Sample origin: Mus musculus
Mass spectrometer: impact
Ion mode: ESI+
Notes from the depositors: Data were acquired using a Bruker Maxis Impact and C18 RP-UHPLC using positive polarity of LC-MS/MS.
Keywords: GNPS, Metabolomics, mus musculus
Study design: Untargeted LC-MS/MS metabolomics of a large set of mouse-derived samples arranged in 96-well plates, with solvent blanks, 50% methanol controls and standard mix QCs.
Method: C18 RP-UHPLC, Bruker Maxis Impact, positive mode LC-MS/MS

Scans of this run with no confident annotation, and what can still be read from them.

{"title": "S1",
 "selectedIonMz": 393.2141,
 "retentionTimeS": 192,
 "data": [[70.0654,19,"C4H8N+"],[84.0437,13,"C4H6NO+"],[84.0800,14,"C5H10N+"],[86.0958,55,"C5H12N+"],[110.0711,100,"C5H8N3+"],[120.0792,68],[127.0870,16],[129.1013,38,"C6H13N2O+"],[130.0656,14],[132.0783,14],[136.0745,61,"C8H10NO+"],[141.1000,16],[147.1112,17,"C6H15N2O2+"],[159.0899,26,"C10H11N2+"],[166.0904,13],[170.0553,19,"C6H8N3O3+"],[175.1205,16],[187.1464,14,"C14H19+"],[195.0806,16],[195.1106,15,"C10H15N2O2+"],[201.1208,14],[255.1465,13,"C16H19N2O+"]]}
-> [M+H]+ of C19H28N4O5; a weak lead is Leu-Asn-Phe, CC(C)CC(N)C(=O)NC(CC(N)=O)C(=O)NC(Cc1ccccc1)C(=O)O or something close to it. A better scan would help confirm this.

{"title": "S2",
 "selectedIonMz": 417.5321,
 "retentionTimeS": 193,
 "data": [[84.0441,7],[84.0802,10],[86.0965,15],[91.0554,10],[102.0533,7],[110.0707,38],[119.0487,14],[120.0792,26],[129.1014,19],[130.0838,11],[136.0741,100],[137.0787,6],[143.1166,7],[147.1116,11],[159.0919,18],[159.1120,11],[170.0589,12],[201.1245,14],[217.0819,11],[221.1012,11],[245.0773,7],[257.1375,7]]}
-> Small ions: 159.1120 C7H15N2O2+, 147.1116 C6H15N2O2+, 129.1014 C6H13N2O+, 86.0965 C5H12N+, 84.0802 C5H10N+, 84.0441 C4H6NO+.

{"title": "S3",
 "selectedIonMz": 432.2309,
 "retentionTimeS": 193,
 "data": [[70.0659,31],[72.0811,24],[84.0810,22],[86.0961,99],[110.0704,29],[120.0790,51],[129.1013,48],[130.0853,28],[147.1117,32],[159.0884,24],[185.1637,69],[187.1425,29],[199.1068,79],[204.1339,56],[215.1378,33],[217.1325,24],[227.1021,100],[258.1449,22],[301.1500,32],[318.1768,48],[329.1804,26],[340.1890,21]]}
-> Small ions: 147.1117 C6H15N2O2+, 130.0853 C6H12NO2+, 129.1013 C6H13N2O+, 110.0704 C5H8N3+, 86.0961 C5H12N+, 84.0810 C5H10N+, 72.0811 C4H10N+.

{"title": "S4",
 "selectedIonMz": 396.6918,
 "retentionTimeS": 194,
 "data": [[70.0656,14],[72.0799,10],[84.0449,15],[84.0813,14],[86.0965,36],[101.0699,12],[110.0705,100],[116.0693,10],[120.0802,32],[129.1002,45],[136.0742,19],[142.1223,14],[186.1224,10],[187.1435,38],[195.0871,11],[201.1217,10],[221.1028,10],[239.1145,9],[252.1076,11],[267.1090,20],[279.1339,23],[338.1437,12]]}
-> Small ions: 142.1223 C8H16NO+, 116.0693 C5H10NO2+, 110.0705 C5H8N3+, 101.0699 C4H9N2O+, 86.0965 C5H12N+, 72.0799 C4H10N+.

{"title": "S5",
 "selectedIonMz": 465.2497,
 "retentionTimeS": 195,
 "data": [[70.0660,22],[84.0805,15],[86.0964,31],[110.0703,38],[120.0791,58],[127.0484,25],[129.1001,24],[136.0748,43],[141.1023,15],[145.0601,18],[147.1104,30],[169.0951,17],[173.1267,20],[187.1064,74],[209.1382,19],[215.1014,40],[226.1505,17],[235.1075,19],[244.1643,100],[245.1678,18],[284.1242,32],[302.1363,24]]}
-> Small ions: 145.0601 C5H9N2O3+, 136.0748 C8H10NO+, 110.0703 C5H8N3+, 86.0964 C5H12N+, 84.0805 C5H10N+.

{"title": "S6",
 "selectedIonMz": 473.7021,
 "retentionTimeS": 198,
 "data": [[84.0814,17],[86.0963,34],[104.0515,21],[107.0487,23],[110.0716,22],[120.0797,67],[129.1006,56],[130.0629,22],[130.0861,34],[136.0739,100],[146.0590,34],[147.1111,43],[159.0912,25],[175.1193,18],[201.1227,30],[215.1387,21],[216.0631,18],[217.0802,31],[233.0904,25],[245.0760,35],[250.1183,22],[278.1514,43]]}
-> Small ions: 147.1111 C6H15N2O2+, 130.0861 C6H12NO2+, 107.0487 C7H7O+, 86.0963 C5H12N+.

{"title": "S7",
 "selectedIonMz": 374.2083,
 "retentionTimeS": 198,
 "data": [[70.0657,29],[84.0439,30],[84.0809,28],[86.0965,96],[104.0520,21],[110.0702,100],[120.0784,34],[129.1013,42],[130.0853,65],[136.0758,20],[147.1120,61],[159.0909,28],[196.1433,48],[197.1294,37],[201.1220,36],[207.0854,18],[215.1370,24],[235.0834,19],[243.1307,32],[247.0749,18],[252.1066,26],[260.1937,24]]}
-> Small ions: 159.0909 C10H11N2+, 147.1120 C6H15N2O2+, 129.1013 C6H13N2O+, 110.0702 C5H8N3+, 86.0965 C5H12N+, 84.0809 C5H10N+, 84.0439 C4H6NO+.

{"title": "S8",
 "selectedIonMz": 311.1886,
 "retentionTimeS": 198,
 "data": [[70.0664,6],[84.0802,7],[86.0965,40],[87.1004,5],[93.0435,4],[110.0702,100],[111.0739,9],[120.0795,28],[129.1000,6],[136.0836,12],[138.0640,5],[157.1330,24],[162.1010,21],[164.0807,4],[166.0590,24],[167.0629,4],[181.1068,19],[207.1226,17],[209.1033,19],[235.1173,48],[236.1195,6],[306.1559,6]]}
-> Small ions: 162.1010 C9H12N3+, 157.1330 C8H17N2O+, 110.0702 C5H8N3+, 86.0965 C5H12N+, 84.0802 C5H10N+.

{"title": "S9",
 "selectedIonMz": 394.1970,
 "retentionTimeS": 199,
 "data": [[84.0434,9,"C4H6NO+"],[86.0964,52,"C5H12N+"],[110.0694,31],[120.0797,100],[121.0833,9],[129.1000,23],[130.0637,16,"C9H8N+"],[130.0865,11],[136.0743,18,"C8H10NO+"],[166.0842,38,"C9H12NO2+"],[167.0844,11,"C13H11+"],[175.0852,42,"C10H11N2O+"],[183.1128,13],[183.1454,13],[190.0841,13,"C11H12NO2+"],[195.0828,13],[200.0696,14,"C12H10NO2+"],[201.1205,23],[221.0952,9,"C16H13O+"],[229.1194,10],[235.1087,55],[281.1147,13,"C18H17O3+"]]}
-> Likely formula C19H27N3O6 ([M+H]+, ion C19H28N3O6+).
Candidates for C19H27N3O6 [M+H]+, with the chance of each: Leu-Asp-Phe, CC(C)CC(N)C(=O)NC(CC(=O)O)C(=O)NC(Cc1ccccc1)C(=O)O (0.30); Ile-Asp-Phe, CCC(C)C(N)C(=O)NC(CC(=O)O)C(=O)NC(Cc1ccccc1)C(=O)O (0.04); other (0.66)

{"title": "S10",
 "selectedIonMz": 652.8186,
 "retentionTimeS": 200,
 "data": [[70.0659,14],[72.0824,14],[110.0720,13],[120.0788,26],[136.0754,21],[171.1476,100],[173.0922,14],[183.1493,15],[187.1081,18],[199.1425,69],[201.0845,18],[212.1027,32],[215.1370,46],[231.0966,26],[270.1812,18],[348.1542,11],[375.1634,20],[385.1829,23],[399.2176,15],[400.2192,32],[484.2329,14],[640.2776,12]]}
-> Small ions: 136.0754 C8H10NO+.

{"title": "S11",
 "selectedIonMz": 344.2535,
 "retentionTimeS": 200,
 "data": [[70.0658,15],[72.0801,11,"C4H10N+"],[84.0815,16],[86.0965,100,"C5H12N+"],[110.0695,50],[120.0797,35],[129.1012,30,"C6H13N2O+"],[130.0626,12],[130.0843,12],[136.0754,16,"C8H10NO+"],[147.1129,13],[159.0897,10,"C10H11N2+"],[178.1320,11,"C10H16N3+"],[183.1490,15,"C10H19N2O+"],[185.1191,10],[185.1651,46],[199.1785,16,"C11H23N2O+"],[201.1216,13,"C9H17N2O3+"],[229.1537,16,"C11H21N2O3+"],[239.1152,13],[251.1495,9],[254.1176,17]]}
-> Likely formula C17H33N3O4 ([M+H]+, ion C17H34N3O4+). A better scan would help confirm this.
Candidates for C17H33N3O4 [M+H]+, with the chance of each: Leu-Val-Ile, CCC(C)C(NC(=O)C(NC(=O)C(N)CC(C)C)C(C)C)C(=O)O (0.10); Ile-Val-Leu, CCC(C)C(N)C(=O)NC(C(=O)NC(CC(C)C)C(=O)O)C(C)C (0.05); Ile-Ile-Val, CCC(C)C(N)C(=O)NC(C(=O)NC(C(=O)O)C(C)C)C(C)CC (0.04); CCCC(N)C(=O)NC(C(=O)NC(C(=O)O)C(C)CC)C(C)CC (in silico) (0.03); other (0.78)

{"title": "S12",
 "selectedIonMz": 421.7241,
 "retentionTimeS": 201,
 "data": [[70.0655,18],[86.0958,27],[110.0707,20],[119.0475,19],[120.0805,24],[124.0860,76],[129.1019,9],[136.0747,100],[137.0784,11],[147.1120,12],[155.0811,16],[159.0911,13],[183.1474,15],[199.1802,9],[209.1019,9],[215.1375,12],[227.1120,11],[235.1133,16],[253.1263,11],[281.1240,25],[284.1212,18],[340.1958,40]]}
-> Small ions: 159.0911 C10H11N2+, 147.1120 C6H15N2O2+, 136.0747 C8H10NO+, 129.1019 C6H13N2O+, 124.0860 C6H10N3+, 86.0958 C5H12N+.

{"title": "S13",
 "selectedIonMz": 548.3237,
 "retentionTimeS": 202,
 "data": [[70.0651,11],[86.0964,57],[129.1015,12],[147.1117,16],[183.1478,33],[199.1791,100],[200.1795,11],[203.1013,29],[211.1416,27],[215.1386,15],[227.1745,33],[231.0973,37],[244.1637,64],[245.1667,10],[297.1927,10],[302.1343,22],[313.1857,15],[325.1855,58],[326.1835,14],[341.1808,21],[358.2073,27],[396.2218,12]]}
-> Best ion formula, uncertain: C27H50NO8S+. This spectrum alone may not be enough to confirm it. Some main peaks are unassigned, so the spectrum may be mixed.

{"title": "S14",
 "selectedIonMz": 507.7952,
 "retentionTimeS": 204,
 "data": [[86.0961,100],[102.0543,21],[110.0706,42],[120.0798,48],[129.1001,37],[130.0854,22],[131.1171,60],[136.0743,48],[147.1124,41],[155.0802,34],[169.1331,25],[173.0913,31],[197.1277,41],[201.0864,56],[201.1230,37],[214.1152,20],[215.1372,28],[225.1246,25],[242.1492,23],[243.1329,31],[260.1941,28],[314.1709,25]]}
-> Small ions: 169.1331 C9H17N2O+, 131.1171 C6H15N2O+, 130.0854 C6H12NO2+, 102.0543 C4H8NO2+, 86.0961 C5H12N+.

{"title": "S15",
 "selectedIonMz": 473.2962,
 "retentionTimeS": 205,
 "data": [[70.0663,15],[86.0963,73,"C5H12N+"],[102.0546,16,"C4H8NO2+"],[110.0698,24,"C5H8N3+"],[120.0800,35],[129.1005,20,"C6H13N2O+"],[132.0994,20],[136.0742,32,"C8H10NO+"],[143.1161,15,"C7H15N2O+"],[159.0898,15,"C10H11N2+"],[173.1285,25],[185.1636,94,"C10H21N2O+"],[197.1283,100],[201.1210,26],[213.1568,37],[215.1371,40,"C10H19N2O3+"],[225.1219,19,"C11H17N2O3+"],[227.1065,15],[229.1161,31,"C10H17N2O4+"],[229.1542,17,"C11H21N2O3+"],[242.1474,16,"C11H20N3O3+"],[243.1320,85,"C11H19N2O4+"]]}
-> Likely formula C22H40N4O7 ([M+H]+, ion C22H41N4O7+).

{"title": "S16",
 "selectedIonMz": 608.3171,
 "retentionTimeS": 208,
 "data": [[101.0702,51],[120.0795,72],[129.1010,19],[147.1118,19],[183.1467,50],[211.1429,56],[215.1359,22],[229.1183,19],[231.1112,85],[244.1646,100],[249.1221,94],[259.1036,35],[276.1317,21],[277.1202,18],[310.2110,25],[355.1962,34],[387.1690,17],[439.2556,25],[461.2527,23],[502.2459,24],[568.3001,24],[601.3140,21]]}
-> Small ions: 147.1118 C6H15N2O2+, 101.0702 C4H9N2O+.

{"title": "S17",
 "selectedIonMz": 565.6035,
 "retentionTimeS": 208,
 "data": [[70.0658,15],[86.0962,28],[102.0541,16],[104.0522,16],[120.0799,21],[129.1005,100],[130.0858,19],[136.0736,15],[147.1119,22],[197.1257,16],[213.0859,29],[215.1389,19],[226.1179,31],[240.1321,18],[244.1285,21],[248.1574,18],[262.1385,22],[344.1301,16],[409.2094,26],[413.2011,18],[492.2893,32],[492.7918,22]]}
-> Small ions: 147.1119 C6H15N2O2+, 130.0858 C6H12NO2+, 102.0541 C4H8NO2+, 86.0962 C5H12N+.

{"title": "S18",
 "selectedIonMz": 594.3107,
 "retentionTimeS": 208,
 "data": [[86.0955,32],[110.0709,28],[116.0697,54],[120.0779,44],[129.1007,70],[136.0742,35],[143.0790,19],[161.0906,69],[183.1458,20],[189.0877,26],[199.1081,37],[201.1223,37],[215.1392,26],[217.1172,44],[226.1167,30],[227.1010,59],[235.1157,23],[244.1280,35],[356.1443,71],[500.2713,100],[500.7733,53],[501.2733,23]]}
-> Best ion formula, uncertain: C27H48NO13+. This spectrum alone may not be enough to confirm it.

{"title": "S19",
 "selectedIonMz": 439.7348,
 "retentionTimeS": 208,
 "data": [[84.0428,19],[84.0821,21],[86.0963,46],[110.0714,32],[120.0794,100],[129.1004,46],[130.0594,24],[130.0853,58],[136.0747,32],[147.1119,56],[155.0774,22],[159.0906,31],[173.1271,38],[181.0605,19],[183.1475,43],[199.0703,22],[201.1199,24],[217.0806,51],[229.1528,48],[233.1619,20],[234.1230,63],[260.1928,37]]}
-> Small ions: 159.0906 C10H11N2+, 147.1119 C6H15N2O2+, 130.0853 C6H12NO2+, 86.0963 C5H12N+.

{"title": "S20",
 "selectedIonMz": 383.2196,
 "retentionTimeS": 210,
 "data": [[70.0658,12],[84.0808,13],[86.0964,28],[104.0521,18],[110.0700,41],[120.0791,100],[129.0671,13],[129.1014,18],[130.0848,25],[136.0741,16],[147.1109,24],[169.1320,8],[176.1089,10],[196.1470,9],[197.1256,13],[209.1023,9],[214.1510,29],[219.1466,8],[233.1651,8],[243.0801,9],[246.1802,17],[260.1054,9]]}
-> Small ions: 129.1014 C6H13N2O+, 110.0700 C5H8N3+, 86.0964 C5H12N+, 84.0808 C5H10N+.

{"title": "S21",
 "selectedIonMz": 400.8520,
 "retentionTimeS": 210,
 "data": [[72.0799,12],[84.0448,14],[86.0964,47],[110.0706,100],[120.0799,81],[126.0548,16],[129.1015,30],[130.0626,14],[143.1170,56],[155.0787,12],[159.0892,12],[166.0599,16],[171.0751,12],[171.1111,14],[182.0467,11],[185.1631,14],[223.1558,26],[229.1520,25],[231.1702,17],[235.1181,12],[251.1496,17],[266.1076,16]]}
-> Small ions: 171.0751 C7H11N2O3+, 143.1170 C7H15N2O+, 129.1015 C6H13N2O+, 126.0548 C6H8NO2+, 110.0706 C5H8N3+, 86.0964 C5H12N+, 72.0799 C4H10N+.

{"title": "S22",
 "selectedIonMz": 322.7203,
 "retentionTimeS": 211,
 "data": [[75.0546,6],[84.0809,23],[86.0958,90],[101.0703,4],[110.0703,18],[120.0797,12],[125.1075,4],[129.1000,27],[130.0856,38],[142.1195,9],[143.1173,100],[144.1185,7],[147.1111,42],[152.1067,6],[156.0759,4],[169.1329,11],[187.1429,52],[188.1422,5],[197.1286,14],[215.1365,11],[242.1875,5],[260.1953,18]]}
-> Small ions: 110.0703 C5H8N3+, 86.0958 C5H12N+, 84.0809 C5H10N+, 75.0546 C2H7N2O+.
